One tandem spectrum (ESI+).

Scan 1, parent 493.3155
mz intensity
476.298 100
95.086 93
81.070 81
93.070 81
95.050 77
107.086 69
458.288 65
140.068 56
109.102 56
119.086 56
C28H45O7+; most likely C28H44O7 as [M+H]+. No structure assigned. This scan alone may not settle the call. (p = 0.78). Retention time: 10.5 min.
Peak formulas, by exact mass: m/z 81.070 C6H9+; m/z 93.070 C7H9+; m/z 95.050 C6H7O+; m/z 95.086 C7H11+; m/z 107.086 C8H11+; m/z 109.102 C8H13+; m/z 119.086 C9H11+

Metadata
Species: Streptomyces scabies
Acquired on: Q Exactive
Study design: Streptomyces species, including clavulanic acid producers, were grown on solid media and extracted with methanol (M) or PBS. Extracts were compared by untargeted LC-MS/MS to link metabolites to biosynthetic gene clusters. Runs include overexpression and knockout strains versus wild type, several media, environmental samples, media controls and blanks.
This injection: extract: methanol; medium: OBA; genotype: knockout
Title: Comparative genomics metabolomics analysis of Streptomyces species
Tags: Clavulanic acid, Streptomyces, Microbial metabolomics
